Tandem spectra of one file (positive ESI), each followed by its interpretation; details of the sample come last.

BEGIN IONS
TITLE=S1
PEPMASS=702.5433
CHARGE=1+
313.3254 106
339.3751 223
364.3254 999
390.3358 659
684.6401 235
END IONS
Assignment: Likely formula C39H76NO7P ([M+H]+, ion C39H77NO7P+). Class: Glycerophospholipids. A better scan would help confirm this. Elutes at 1306 s.

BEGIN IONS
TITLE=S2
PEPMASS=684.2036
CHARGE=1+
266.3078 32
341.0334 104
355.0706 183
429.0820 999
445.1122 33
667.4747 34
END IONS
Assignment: Reads as siloxane background ion. A better scan would help confirm this. Elutes at 1307 s.

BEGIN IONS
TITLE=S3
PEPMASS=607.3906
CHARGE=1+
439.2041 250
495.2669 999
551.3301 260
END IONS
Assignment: Mass differences fit C4H8 to 551.3301. Assigned ions: 551.3301 C34H48O4P+, 495.2669 C30H40O4P+, 439.2041 C26H32O4P+. Likely formula C38H55O4P ([M+H]+, ion C38H56O4P+). Class: Organic phosphoric acids and derivatives. Elutes at 1270 s.
Chance of each structure for C38H55O4P [M+H]+: CC(C)(C)c1ccc(OP(=O)(Oc2ccc(C(C)(C)C)cc2C(C)(C)C)Oc2ccc(C(C)(C)C)cc2C(C)(C)C)cc1 (in silico), p=0.16; (2-tert-butylphenyl) bis(2,4-ditert-butylphenyl) phosphate, CC(C)(C)c1ccc(OP(=O)(Oc2ccccc2C(C)(C)C)Oc2ccc(C(C)(C)C)cc2C(C)(C)C)c(C(C)(C)C)c1, p=0.04; other, p=0.80

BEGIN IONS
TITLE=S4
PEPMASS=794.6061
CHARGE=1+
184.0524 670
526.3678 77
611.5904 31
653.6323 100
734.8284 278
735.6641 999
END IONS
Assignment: Ion formula probably C46H85NO7P+. Much of the strong signal is not assigned to this ion. Elutes at 1298 s.

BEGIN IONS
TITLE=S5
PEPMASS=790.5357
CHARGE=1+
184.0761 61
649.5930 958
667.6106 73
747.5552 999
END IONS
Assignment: Ion formula probably C43H78NNaO8P+. A better scan would help confirm this. Elutes at 1269 s.

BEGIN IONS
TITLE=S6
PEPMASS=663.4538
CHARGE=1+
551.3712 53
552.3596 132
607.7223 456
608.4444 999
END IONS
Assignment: Composition C42H64O4P+; not identified further. A better scan would help confirm this. Much of the strong signal is not assigned to this ion. Elutes at 1268 s.

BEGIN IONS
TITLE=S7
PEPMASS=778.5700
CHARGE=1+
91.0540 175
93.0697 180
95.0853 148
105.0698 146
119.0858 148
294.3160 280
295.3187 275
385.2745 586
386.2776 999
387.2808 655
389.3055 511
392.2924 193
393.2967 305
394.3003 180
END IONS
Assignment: Ion formula probably C45H81NO7P+. A better scan would help confirm this. Elutes at 1293 s.

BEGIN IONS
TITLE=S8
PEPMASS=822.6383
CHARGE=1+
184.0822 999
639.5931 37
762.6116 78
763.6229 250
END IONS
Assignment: Ion formula probably C48H89NO7P+. A better scan would help confirm this. Elutes at 1312 s.

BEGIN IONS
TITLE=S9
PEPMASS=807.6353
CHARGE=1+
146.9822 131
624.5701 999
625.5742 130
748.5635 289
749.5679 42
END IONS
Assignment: Mass differences fit C3H9N to 748.5635. Fragments: 748.5635 C42H80NNaO6P+, 146.9822 C2H5NaO4P+. Tentatively the lipid SM 40:2;O2 (C45H89N2O6P, [M+Na]+). Elutes at 1335 s.

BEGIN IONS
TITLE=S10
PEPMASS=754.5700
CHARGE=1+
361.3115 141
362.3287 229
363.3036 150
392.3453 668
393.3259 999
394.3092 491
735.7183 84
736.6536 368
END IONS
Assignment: Formula candidates: C43H81NO7P+ 0.14. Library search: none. Elutes at 1314 s.

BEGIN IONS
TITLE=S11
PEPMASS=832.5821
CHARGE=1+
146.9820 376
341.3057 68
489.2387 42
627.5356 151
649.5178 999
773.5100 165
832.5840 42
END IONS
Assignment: Mass differences fit C3H9N to 773.5100. Fragment formulas: 773.5100 C43H75NaO8P+, 489.2387 C25H39NaO6P+, 341.3057 C21H41O3+, 146.9820 C2H5NaO4P+. Tentatively the lipid PC 38:4 (C46H84NO8P, [M+Na]+). Elutes at 1247 s.

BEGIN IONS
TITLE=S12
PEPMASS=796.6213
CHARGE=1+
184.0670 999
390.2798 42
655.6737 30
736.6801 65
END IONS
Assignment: Ion formula probably C46H87NO7P+. Much of the strong signal is not assigned to this ion. Elutes at 1312 s.

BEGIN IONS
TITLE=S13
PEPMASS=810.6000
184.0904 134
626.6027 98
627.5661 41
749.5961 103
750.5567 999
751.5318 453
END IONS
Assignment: Tentatively the lipid PC 38:4 (C46H85NO8P, [M]+). Elutes at 1256 s.

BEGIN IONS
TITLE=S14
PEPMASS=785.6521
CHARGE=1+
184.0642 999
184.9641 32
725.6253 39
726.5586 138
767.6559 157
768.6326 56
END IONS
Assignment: Likely the lipid SM 40:2;O2 (C45H89N2O6P, [M+H]+). A better scan would help confirm this. Elutes at 1316 s.

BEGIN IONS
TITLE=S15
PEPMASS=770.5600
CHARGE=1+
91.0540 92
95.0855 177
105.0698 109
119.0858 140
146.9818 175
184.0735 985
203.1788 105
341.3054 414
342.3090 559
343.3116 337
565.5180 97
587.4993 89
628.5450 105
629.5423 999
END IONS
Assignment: Mass differences fit C2H8NO4P to 629.5423. Low-mass fragments fit 119.0858 C9H11+, 105.0698 C8H9+, 95.0855 C7H11+, 91.0540 C7H7+. No formula scored well. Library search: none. Elutes at 1266 s.

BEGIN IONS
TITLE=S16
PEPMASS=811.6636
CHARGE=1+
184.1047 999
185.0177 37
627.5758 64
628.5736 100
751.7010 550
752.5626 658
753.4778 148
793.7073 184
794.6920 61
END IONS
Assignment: Composition C47H92N2O6P+; not identified further. A better scan would help confirm this. Much of the strong signal is not assigned to this ion. Elutes at 1327 s.

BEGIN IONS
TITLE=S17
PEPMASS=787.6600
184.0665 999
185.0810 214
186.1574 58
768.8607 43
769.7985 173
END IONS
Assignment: Ion formula probably C45H90N2O6P+. What was isolated is the M+2 isotope of that ion. Elutes at 1318 s.

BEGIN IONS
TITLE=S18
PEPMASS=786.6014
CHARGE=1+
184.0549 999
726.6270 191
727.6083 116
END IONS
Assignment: Ion formula probably C44H85NO8P+. A better scan would help confirm this. Much of the strong signal is not assigned to this ion. Elutes at 1294 s.

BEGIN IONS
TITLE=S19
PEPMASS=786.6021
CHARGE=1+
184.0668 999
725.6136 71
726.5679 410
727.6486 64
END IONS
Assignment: Ion formula probably C44H85NO8P+. Much of the strong signal is not assigned to this ion. Elutes at 1228 s.

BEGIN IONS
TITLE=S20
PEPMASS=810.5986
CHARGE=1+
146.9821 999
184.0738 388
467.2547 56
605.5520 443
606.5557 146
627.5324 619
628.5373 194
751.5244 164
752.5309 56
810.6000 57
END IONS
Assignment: Mass differences fit C3H9N to 751.5244. Composition C44H86NNaO8P+; not identified further. A better scan would help confirm this. Elutes at 1319 s.

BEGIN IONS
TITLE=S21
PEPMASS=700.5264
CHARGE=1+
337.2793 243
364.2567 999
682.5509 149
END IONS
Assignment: Ion formula probably C39H75NO7P+. A better scan would help confirm this. Much of the strong signal is not assigned to this ion. Elutes at 1233 s.

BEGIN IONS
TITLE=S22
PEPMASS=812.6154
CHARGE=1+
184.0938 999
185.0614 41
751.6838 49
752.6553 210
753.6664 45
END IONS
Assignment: Composition C46H87NO8P+; not identified further. A better scan would help confirm this. Elutes at 1264 s.

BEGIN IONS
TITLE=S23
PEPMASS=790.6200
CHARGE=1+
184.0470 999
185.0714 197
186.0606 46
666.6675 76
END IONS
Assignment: Ion formula probably C47H84NO8+. A better scan would help confirm this. Elutes at 1333 s.

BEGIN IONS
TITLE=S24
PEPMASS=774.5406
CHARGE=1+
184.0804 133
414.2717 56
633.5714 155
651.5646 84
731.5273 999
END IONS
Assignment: Ion formula probably C45H77NO7P+. Elutes at 1314 s.

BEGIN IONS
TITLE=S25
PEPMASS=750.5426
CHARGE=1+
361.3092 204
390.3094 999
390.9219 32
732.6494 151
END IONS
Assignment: Ion formula probably C43H77NO7P+. A better scan would help confirm this. Elutes at 1230 s.

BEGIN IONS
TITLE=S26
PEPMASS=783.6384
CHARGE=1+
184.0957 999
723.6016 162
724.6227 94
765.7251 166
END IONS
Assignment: Ion formula probably C45H88N2O6P+. A better scan would help confirm this. Elutes at 1243 s.

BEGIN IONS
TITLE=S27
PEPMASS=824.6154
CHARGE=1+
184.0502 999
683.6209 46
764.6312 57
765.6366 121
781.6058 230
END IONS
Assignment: Ion formula probably C47H87NO8P+. Class: Glycerophospholipids. A better scan would help confirm this. Elutes at 1293 s.

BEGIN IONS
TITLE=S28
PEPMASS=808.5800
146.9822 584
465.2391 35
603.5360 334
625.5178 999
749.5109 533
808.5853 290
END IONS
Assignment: Mass differences fit C3H9N to 749.5109. Fragments: 749.5109 C41H75NaO8P+, 146.9822 C2H5NaO4P+. Ion formula probably C44H84NNaO8P+. Elutes at 1249 s.

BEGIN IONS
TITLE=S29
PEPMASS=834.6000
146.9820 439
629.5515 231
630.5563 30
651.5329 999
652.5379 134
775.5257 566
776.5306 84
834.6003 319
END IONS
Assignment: Mass differences fit C3H9N to 775.5257. Assigned ions: 775.5257 C43H77NaO8P+, 146.9820 C2H5NaO4P+. Ion formula probably C46H86NNaO8P+. Class: Glycerophospholipids. Elutes at 1280 s.

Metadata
Source: Homo sapiens
Instrument: LTQ Velos ETD
Study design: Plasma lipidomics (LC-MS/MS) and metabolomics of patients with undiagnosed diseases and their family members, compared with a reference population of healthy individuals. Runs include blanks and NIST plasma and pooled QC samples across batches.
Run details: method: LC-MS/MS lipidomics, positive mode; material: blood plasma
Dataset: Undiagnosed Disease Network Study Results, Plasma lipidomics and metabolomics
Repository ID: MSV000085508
